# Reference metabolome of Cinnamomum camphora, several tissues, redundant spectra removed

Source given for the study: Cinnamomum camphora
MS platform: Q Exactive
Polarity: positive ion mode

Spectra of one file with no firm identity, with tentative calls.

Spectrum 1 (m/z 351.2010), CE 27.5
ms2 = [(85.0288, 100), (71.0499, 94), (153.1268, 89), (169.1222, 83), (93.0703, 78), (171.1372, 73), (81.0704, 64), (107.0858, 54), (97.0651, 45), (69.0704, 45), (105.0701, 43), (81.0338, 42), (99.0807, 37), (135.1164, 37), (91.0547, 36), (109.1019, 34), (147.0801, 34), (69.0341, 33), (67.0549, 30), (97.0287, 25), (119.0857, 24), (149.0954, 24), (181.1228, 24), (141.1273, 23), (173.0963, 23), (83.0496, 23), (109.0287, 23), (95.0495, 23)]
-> C16H31O8+; most likely C16H30O8 as [M+H]+. No structure assigned.
Peaks: 67.0549: C5H7+ | 69.0341: C4H5O+ | 69.0704: C5H9+ | 71.0499: C4H7O+ | 81.0338: C5H5O+ | 81.0704: C6H9+ | 83.0496: C5H7O+ | 85.0288: C4H5O2+ | 91.0547: C7H7+ | 93.0703: C7H9+ | 95.0495: C6H7O+ | 97.0287: C5H5O2+ | 97.0651: C6H9O+ | 99.0807: C6H11O+ | 105.0701: C8H9+ | 107.0858: C8H11+ | 109.0287: C6H5O2+ | 109.1019: C8H13+ | 119.0857: C9H11+ | 135.1164: C10H15+ | 141.1273: C9H17O+ | 147.0801: C10H11O+ | 149.0954: C10H13O+ | 153.1268: C10H17O+ loss of C6H14O7 | 169.1222: C10H17O2+ loss of C6H14O6 | 171.1372: C10H19O2+ loss of C6H12O6 | 173.0963: C12H13O+ loss of C4H18O7 | 181.1228: C11H17O2+ loss of C5H14O6

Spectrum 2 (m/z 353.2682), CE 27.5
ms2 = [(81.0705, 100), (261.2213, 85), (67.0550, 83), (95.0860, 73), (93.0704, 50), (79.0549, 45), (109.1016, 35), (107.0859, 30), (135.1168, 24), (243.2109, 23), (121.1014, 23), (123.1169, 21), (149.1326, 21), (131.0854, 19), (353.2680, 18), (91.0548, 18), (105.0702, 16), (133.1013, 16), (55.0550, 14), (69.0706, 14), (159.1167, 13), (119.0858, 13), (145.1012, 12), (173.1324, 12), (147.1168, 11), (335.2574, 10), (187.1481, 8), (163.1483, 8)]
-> A weak lead: MG 18:3, C21H36O4, [M+H]+.
Peaks: 55.0550: C4H7+ | 67.0550: C5H7+ | 69.0706: C5H9+ | 79.0549: C6H7+ | 81.0705: C6H9+ | 91.0548: C7H7+ | 93.0704: C7H9+ | 95.0860: C7H11+ | 105.0702: C8H9+ | 107.0859: C8H11+ | 109.1016: C8H13+ | 119.0858: C9H11+ | 121.1014: C9H13+ | 123.1169: C9H15+ | 131.0854: C10H11+ | 133.1013: C10H13+ | 135.1168: C10H15+ | 145.1012: C11H13+ | 147.1168: C11H15+ | 149.1326: C11H17+ | 159.1167: C12H15+ loss of C9H22O4 | 163.1483: C12H19+ loss of C9H18O4 | 173.1324: C13H17+ loss of C8H20O4 | 187.1481: C14H19+ loss of C7H18O4 | 243.2109: C18H27+ loss of C3H10O4 | 261.2213: C18H29O+ loss of C3H8O3 | 335.2574: C21H35O3+ loss of H2O | 353.2680: precursor

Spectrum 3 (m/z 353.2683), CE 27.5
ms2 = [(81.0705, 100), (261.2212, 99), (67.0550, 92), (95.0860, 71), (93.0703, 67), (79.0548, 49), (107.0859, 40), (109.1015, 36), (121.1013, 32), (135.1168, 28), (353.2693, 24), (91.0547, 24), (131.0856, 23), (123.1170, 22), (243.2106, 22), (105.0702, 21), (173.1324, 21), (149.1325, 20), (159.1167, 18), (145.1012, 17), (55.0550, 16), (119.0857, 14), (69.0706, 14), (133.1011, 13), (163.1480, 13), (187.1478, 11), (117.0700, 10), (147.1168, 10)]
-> A weak lead: MG 18:3, C21H36O4, [M+H]+.
Peaks: 55.0550: C4H7+ | 67.0550: C5H7+ | 69.0706: C5H9+ | 79.0548: C6H7+ | 81.0705: C6H9+ | 91.0547: C7H7+ | 93.0703: C7H9+ | 95.0860: C7H11+ | 105.0702: C8H9+ | 107.0859: C8H11+ | 109.1015: C8H13+ | 117.0700: C9H9+ | 119.0857: C9H11+ | 121.1013: C9H13+ | 123.1170: C9H15+ | 131.0856: C10H11+ | 133.1011: C10H13+ | 135.1168: C10H15+ | 145.1012: C11H13+ | 147.1168: C11H15+ | 149.1325: C11H17+ | 159.1167: C12H15+ loss of C9H22O4 | 163.1480: C12H19+ loss of C9H18O4 | 173.1324: C13H17+ loss of C8H20O4 | 187.1478: C14H19+ loss of C7H18O4 | 243.2106: C18H27+ loss of C3H10O4 | 261.2212: C18H29O+ loss of C3H8O3 | 353.2693: precursor

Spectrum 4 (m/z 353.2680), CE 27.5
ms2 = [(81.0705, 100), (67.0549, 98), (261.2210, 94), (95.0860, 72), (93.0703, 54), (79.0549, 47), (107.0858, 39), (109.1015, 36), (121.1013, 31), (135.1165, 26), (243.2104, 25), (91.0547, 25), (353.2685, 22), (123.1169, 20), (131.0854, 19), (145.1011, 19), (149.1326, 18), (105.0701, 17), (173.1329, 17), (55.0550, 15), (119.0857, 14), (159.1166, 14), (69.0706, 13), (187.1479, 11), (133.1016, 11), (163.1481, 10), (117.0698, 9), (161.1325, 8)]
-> A weak lead: MG 18:3, C21H36O4, [M+H]+.
Peaks: 55.0550: C4H7+ | 67.0549: C5H7+ | 69.0706: C5H9+ | 79.0549: C6H7+ | 81.0705: C6H9+ | 91.0547: C7H7+ | 93.0703: C7H9+ | 95.0860: C7H11+ | 105.0701: C8H9+ | 107.0858: C8H11+ | 109.1015: C8H13+ | 117.0698: C9H9+ | 119.0857: C9H11+ | 121.1013: C9H13+ | 123.1169: C9H15+ | 131.0854: C10H11+ | 133.1016: C10H13+ | 135.1165: C10H15+ | 145.1011: C11H13+ | 149.1326: C11H17+ | 159.1166: C12H15+ loss of C9H22O4 | 161.1325: C12H17+ loss of C9H20O4 | 163.1481: C12H19+ loss of C9H18O4 | 173.1329: C13H17+ loss of C8H20O4 | 187.1479: C14H19+ loss of C7H18O4 | 243.2104: C18H27+ loss of C3H10O4 | 261.2210: C18H29O+ loss of C3H8O3 | 353.2685: precursor

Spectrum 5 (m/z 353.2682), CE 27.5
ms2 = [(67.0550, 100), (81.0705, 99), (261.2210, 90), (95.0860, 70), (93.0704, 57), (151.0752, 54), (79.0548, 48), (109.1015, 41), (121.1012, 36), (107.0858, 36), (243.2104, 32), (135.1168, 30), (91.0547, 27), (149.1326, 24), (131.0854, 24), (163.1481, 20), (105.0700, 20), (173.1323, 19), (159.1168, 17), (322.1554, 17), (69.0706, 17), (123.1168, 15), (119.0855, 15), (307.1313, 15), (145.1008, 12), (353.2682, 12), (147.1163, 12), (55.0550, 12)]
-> A weak lead: MG 18:3, C21H36O4, [M+H]+.
Peaks: 55.0550: C4H7+ | 67.0550: C5H7+ | 69.0706: C5H9+ | 79.0548: C6H7+ | 81.0705: C6H9+ | 91.0547: C7H7+ | 93.0704: C7H9+ | 95.0860: C7H11+ | 105.0700: C8H9+ | 107.0858: C8H11+ | 109.1015: C8H13+ | 119.0855: C9H11+ | 121.1012: C9H13+ | 123.1168: C9H15+ | 131.0854: C10H11+ | 135.1168: C10H15+ | 145.1008: C11H13+ | 147.1163: C11H15+ | 149.1326: C11H17+ | 151.0752: C9H11O2+ | 159.1168: C12H15+ loss of C9H22O4 | 163.1481: C12H19+ loss of C9H18O4 | 173.1323: C13H17+ loss of C8H20O4 | 243.2104: C18H27+ loss of C3H10O4 | 261.2210: C18H29O+ loss of C3H8O3 | 353.2682: precursor

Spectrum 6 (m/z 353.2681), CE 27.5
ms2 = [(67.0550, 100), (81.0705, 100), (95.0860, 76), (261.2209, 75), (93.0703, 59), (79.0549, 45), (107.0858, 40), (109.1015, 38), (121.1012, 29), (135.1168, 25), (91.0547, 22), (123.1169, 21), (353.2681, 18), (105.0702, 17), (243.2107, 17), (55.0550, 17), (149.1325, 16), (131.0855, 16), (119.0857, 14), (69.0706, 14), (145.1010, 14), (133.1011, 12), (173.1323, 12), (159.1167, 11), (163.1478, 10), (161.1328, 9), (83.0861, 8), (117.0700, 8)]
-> A weak lead: MG 18:3, C21H36O4, [M+H]+.
Peaks: 55.0550: C4H7+ | 67.0550: C5H7+ | 69.0706: C5H9+ | 79.0549: C6H7+ | 81.0705: C6H9+ | 83.0861: C6H11+ | 91.0547: C7H7+ | 93.0703: C7H9+ | 95.0860: C7H11+ | 105.0702: C8H9+ | 107.0858: C8H11+ | 109.1015: C8H13+ | 117.0700: C9H9+ | 119.0857: C9H11+ | 121.1012: C9H13+ | 123.1169: C9H15+ | 131.0855: C10H11+ | 133.1011: C10H13+ | 135.1168: C10H15+ | 145.1010: C11H13+ | 149.1325: C11H17+ | 159.1167: C12H15+ loss of C9H22O4 | 161.1328: C12H17+ loss of C9H20O4 | 163.1478: C12H19+ loss of C9H18O4 | 173.1323: C13H17+ loss of C8H20O4 | 243.2107: C18H27+ loss of C3H10O4 | 261.2209: C18H29O+ loss of C3H8O3 | 353.2681: precursor

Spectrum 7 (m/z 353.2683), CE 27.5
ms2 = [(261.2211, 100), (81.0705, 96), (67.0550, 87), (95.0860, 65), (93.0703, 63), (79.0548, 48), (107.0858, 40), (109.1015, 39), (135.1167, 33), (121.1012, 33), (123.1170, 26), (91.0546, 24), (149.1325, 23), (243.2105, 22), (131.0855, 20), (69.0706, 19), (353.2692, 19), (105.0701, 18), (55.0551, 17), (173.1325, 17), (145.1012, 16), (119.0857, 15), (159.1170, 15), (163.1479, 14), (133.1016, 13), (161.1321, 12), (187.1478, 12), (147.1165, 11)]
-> A weak lead: MG 18:3, C21H36O4, [M+H]+.
Peaks: 55.0551: C4H7+ | 67.0550: C5H7+ | 69.0706: C5H9+ | 79.0548: C6H7+ | 81.0705: C6H9+ | 91.0546: C7H7+ | 93.0703: C7H9+ | 95.0860: C7H11+ | 105.0701: C8H9+ | 107.0858: C8H11+ | 109.1015: C8H13+ | 119.0857: C9H11+ | 121.1012: C9H13+ | 123.1170: C9H15+ | 131.0855: C10H11+ | 133.1016: C10H13+ | 135.1167: C10H15+ | 145.1012: C11H13+ | 147.1165: C11H15+ | 149.1325: C11H17+ | 159.1170: C12H15+ loss of C9H22O4 | 161.1321: C12H17+ loss of C9H20O4 | 163.1479: C12H19+ loss of C9H18O4 | 173.1325: C13H17+ loss of C8H20O4 | 187.1478: C14H19+ loss of C7H18O4 | 243.2105: C18H27+ loss of C3H10O4 | 261.2211: C18H29O+ loss of C3H8O3 | 353.2692: precursor

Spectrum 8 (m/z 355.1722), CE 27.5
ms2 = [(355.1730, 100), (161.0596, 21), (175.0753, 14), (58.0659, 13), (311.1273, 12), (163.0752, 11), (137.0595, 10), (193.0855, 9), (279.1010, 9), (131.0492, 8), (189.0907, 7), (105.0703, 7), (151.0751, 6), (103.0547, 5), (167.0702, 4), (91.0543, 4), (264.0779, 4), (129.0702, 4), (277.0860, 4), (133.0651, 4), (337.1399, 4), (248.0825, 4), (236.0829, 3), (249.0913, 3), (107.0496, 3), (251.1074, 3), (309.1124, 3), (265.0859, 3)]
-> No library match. Formula: undetermined. By mass alone: 129.0702 C10H9+, 107.0496 C7H7O+, 105.0703 C8H9+, 103.0547 C8H7+, 91.0543 C7H7+.
